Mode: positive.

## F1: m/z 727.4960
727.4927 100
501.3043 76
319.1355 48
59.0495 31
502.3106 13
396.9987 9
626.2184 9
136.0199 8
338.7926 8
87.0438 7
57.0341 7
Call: Small ions: 87.0438 C4H7O2+, 59.0495 C3H7O+, 57.0341 C3H5O+. Observed at 9.3 min.

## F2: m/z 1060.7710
227.2006 100 C14H27O2+
199.1691 21 C12H23O2+
255.2317 17 C16H31O2+
228.2041 5
89.0597 4 C4H9O2+
Call: Likely formula C54H106O18 ([M+NH4]+, ion C54H110NO18+). Observed at 9.1 min.
Possible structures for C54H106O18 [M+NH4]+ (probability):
CCCCCCCCCCCC(=O)OCCOCCOCCOCCOCCOCCOCCOCCOCCOCCOCCOCCOCCOCCOCCOC(=O)CCCCCCCCCCC (in silico), p=0.12
CCCCCCCCCCCCCC(=O)OCCOCCOCCOCCOCCOCCOCCOCCOCCOCCOCCOCCOCCOCCOCCOC(=O)CCCCCCCCC (in silico), p=0.05
other, p=0.83

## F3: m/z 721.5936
227.2004 100 C14H27O2+
721.5973 78 precursor
59.0496 40 C3H7O+
199.1685 8 C12H23O2+
255.2304 6 C16H31O2+
533.9103 5
81.0700 5 C6H9+
108.8838 5
132.9842 4
Call: Tentatively CCCCCCCCCCCCCCCCCC(=O)OCCOCCOCCOCCOC(=O)CCCCCCCCCCCCCCC or a related isomer (C42H82O7, [M+Na]+). Another ion of the same compound would help confirm this. Observed at 9.3 min.

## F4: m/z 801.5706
801.5692 100 precursor
59.0495 21 C3H7O+
101.0597 18 C5H9O2+
601.3924 4 C30H58NaO10+
228.2037 4
57.0339 3 C3H5O+
645.4137 3
227.2010 3 C14H27O2+
87.0436 3 C4H7O2+
229.2058 3
299.7249 2
117.0908 2 C6H13O2+
287.0301 2
414.8162 2
79.0038 2
81.9463 2
Call: Tentatively CCCCCCCCCCCC(=O)OCCOCCOCCOCCOCCOCCOCCOCCOCCOC(=O)CCCCCCCCCCC or a related isomer (C42H82O12, [M+Na]+). Another ion of the same compound would help confirm this. Observed at 9.3 min.

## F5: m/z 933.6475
933.6471 100 precursor
227.2009 24 C14H27O2+
228.2037 23
59.0497 8 C3H7O+
229.2065 6
87.0435 5 C4H7O2+
815.1566 5
412.1938 5
133.1016 4
82.0251 4
64.8991 4
52.9960 3
Call: Tentatively CCCCCCCCCCCC(=O)OCCOCCOCCOCCOCCOCCOCCOCCOCCOCCOCCOCCOC(=O)CCCCCCCCCCC or a related isomer (C48H94O15, [M+Na]+). Observed at 9.2 min.
Possible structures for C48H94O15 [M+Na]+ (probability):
CCCCCCCCCCCC(=O)OCCOCCOCCOCCOCCOCCOCCOCCOCCOCCOCCOCCOC(=O)CCCCCCCCCCC, p=0.62
other, p=0.38

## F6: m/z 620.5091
227.2006 100 C14H27O2+
171.1379 53 C10H19O2+
283.2624 49 C18H35O2+
199.1690 16 C12H23O2+
255.2318 15 C16H31O2+
228.2039 7
Call: Tentatively CCCCCCCCCCCCCCCC(=O)OCCOCCOCCOCCOCCOC(=O)CCCCCCC or a related isomer (C34H66O8, [M+NH4]+). Observed at 9.5 min.
Possible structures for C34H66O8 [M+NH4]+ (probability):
CCCCCCCCCCCC(=O)OCCOCCOCCOCCOCCOC(=O)CCCCCCCCCCC, p=0.30
CCCCCCCCCCCCCCCC(=O)OCCOCCOCCOCCOCCOC(=O)CCCCCCC, p=0.30
CCCCCCCCCCCCCCCC(=O)OCCOCCOCCOCCOCCOC(=O)C(CC)CCCC, p=0.04
other, p=0.36

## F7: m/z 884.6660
227.2006 100 C14H27O2+
199.1691 25 C12H23O2+
255.2316 24 C16H31O2+
171.1379 17 C10H19O2+
283.2626 14 C18H35O2+
228.2039 5
Call: Likely formula C46H90O14 ([M+NH4]+, ion C46H94NO14+). Observed at 9.3 min.
Possible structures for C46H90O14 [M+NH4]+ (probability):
CCCCCCCCCCCC(=O)OCCOCCOCCOCCOCCOCCOCCOCCOCCOCCOCCOC(=O)CCCCCCCCCCC, p=0.30
CCCCCCCCCCCCCC(=O)OCCOCCOCCOCCOCCOCCOCCOCCOCCOCCOCCOC(=O)CCCCCCCCC (in silico), p=0.08
other, p=0.62

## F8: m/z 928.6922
227.2005 100 C14H27O2+
199.1690 12 C12H23O2+
255.2314 10 C16H31O2+
228.2038 5
Call: Tentatively CCCCCCCCCCCC(=O)OCCOCCOCCOCCOCCOCCOCCOCCOCCOCCOCCOCCOC(=O)CCCCCCCCCCC or a related isomer (C48H94O15, [M+NH4]+). Observed at 9.2 min.
Possible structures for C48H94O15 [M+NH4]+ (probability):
CCCCCCCCCCCC(=O)OCCOCCOCCOCCOCCOCCOCCOCCOCCOCCOCCOCCOC(=O)CCCCCCCCCCC, p=0.54
CCCCCCCCCCCCCC(=O)OCCOCCOCCOCCOCCOCCOCCOCCOCCOCCOCCOCCOC(=O)CCCCCCCCC (in silico), p=0.05
other, p=0.41

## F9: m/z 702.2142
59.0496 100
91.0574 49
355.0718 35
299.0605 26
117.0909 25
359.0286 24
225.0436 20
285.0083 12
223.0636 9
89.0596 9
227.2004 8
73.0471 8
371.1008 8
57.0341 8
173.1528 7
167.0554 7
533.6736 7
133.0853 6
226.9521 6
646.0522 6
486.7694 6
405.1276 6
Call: Likely siloxane background ion. Observed at 9.1 min.

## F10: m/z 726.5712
339.3259 100 C22H43O2+
89.0597 14
340.3291 10
133.0859 9
Call: Likely formula C38H76O11 ([M+NH4]+, ion C38H80NO11+). Observed at 9.1 min.
Possible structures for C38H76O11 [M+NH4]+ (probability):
CCCCCCCCC=CCCCCCCCCOCCOCCOCCOCCOCCOCCOCCOCCOCCOCCO, p=0.23
CCCCCCCCCCCCCCCCCCCC(=O)OCCOCCOCCOCCOCCOCCOCCOCCOCCO (in silico), p=0.11
other, p=0.66

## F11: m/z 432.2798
89.0597 100 C4H9O2+ (*CCOCCO)
133.0857 62
177.1119 14 C8H17O4+ (*CCOCCOCCOCCO)
167.0701 14 C9H11O3+
415.2556 7 C18H39O10+ (NH3 lost)
90.9769 6
158.9638 6
226.9531 4
202.0226 4
Call: Likely Nonaethylene glycol, OCCOCCOCCOCCOCCOCCOCCOCCOCCO (C18H38O10, [M+NH4]+). Observed at 9.5 min.
Possible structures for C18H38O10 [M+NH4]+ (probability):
Nonaethylene glycol, OCCOCCOCCOCCOCCOCCOCCOCCOCCO, p=0.85
other, p=0.15

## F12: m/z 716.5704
311.2938 100 C20H39O2+
283.2619 90 C18H35O2+
264.2683 20 C18H34N+
59.0495 17 C3H7O+
306.2772 7
284.2660 5
95.0854 4 C7H11+
265.3227 4
171.1381 4 C10H19O2+
Call: A weak lead: HexCer 34:1;O3, C40H77NO9, [M+H]+. This scan alone may not settle the call. Observed at 9.3 min.

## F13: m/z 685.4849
685.4863 100 precursor
57.0339 12 C3H5O+
59.0496 10 C3H7O+
157.1224 6 C9H17O2+
99.0805 3 C6H11O+
117.0907 3 C6H13O2+
115.0754 3 C6H11O2+
513.3420 1 C26H50NaO8+
175.1329 1 C9H19O3+
101.0961 1 C6H13O+
233.1748 1 C12H25O4+
158.1259 1
Call: Likely formula C36H70O10 ([M+Na]+, ion C36H70NaO10+). Another ion of the same compound would help confirm this. Observed at 9.1 min.

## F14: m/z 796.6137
227.2005 100 C14H27O2+
199.1691 18 C12H23O2+
255.2315 16 C16H31O2+
228.2038 5
171.1379 5 C10H19O2+
283.2625 4 C18H35O2+
Call: Tentatively CCCCCCCCCCCC(=O)OCCOCCOCCOCCOCCOCCOCCOCCOCCOC(=O)CCCCCCCCCCC or a related isomer (C42H82O12, [M+NH4]+). Observed at 9.3 min.
Possible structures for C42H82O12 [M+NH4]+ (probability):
CCCCCCCCCCCC(=O)OCCOCCOCCOCCOCCOCCOCCOCCOCCOC(=O)CCCCCCCCCCC, p=0.59
CCCCCCCCCCCCCC(=O)OCCOCCOCCOCCOCCOCCOCCOCCOCCOC(=O)CCCCCCCCC (in silico), p=0.03
other, p=0.38

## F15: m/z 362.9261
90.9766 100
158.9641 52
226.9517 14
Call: Reads as salt cluster ion (C5H5O10Na6+). Observed at 9.5 min.

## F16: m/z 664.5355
227.2006 100 C14H27O2+
171.1379 15 C10H19O2+
199.1691 14 C12H23O2+
283.2625 14 C18H35O2+
255.2316 13 C16H31O2+
228.2039 6
Call: Tentatively CCCCCCCCCCCCCCCC(=O)OCCOCCOCCOCCOCCOCCOC(=O)CCCCCCC or a related isomer (C36H70O9, [M+NH4]+). Observed at 9.4 min.
Possible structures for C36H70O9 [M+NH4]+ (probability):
CCCCCCCCCCCCCCCC(=O)OCCOCCOCCOCCOCCOCCOC(=O)CCCCCCC, p=0.29
CCCCCCCCCCCC(=O)OCCOCCOCCOCCOCCOCCOC(=O)CCCCCCCCCCC, p=0.28
CCCCCCCCCCCCCC(=O)OCCOCCOCCOCCOCCOCCOC(=O)CCCCCCCCC (in silico), p=0.04
other, p=0.39

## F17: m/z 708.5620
227.2006 100 C14H27O2+
171.1379 30 C10H19O2+
283.2625 26 C18H35O2+
199.1691 19 C12H23O2+
255.2316 17 C16H31O2+
228.2037 6
Call: Likely formula C38H74O10 ([M+NH4]+, ion C38H78NO10+). Observed at 9.4 min.
Possible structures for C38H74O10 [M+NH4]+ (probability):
CCCCCCCCCCCC(=O)OCCOCCOCCOCCOCCOCCOCCOC(=O)CCCCCCCCCCC, p=0.30
CCCCCCCCCCCCCCCC(=O)OCCOCCOCCOCCOCCOCCOCCOC(=O)CCCCCCC, p=0.27
other, p=0.43

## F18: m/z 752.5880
227.2005 100 C14H27O2+
199.1691 14 C12H23O2+
255.2315 13 C16H31O2+
228.2038 7
Call: Tentatively CCCCCCCCCCCC(=O)OCCOCCOCCOCCOCCOCCOCCOCCOC(=O)CCCCCCCCCCC or a related isomer (C40H78O11, [M+NH4]+). Observed at 9.4 min.
Possible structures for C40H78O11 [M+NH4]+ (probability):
CCCCCCCCCCCC(=O)OCCOCCOCCOCCOCCOCCOCCOCCOC(=O)CCCCCCCCCCC, p=0.52
CCCCCCCCCCCCCC(=O)OCCOCCOCCOCCOCCOCCOCCOCCOC(=O)CCCCCCCCC (in silico), p=0.06
other, p=0.42

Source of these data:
Source: Homo sapiens
Mass spectrometer: Q Exactive
Study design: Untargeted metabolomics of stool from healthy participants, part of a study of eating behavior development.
Sample: material: stool; extract: ethanol-water (9:1); clinical group: healthy; method: C18 RP-UHPLC, Q Exactive, positive mode
Data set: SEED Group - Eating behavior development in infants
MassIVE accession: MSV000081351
